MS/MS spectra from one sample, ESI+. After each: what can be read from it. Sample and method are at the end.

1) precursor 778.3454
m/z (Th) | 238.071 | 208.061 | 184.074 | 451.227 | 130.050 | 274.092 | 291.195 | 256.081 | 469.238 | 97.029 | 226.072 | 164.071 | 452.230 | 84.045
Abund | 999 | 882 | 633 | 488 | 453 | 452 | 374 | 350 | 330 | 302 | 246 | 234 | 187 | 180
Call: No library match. No formula scored well. Fragments with one fitting formula: 130.050 C5H8NO3+, 97.029 C5H5O2+, 84.045 C4H6NO+. Often a marker: 84.045 (glutamate or glutamine fragment); isomers are possible. Retention time: 3.3 min.

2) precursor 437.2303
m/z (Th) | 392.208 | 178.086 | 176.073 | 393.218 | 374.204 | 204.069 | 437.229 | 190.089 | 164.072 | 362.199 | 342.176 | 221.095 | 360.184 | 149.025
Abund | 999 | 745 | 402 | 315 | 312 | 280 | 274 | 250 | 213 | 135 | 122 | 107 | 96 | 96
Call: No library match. No formula scored well. Mass differences fit CH3NO to 392.208, C2H5NO2 to 362.199. Retention time: 3.5 min.

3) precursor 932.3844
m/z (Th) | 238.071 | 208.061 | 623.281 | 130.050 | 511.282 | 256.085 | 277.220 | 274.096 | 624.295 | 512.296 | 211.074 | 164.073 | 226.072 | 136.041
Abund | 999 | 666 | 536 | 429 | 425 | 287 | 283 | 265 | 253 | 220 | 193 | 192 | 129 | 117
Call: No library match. No formula scored well. Fragments with one fitting formula: 130.050 C5H8NO3+. Retention time: 3.6 min.

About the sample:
Sample origin: Zea mays
Instrument: Q-Exactive
Preparation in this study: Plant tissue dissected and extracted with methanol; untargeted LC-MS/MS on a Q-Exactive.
Sample metadata: extract: methanol; material: corn plant tissue; treatment: untreated control
Data set: Corn-Bacillus Interaction V
Tags: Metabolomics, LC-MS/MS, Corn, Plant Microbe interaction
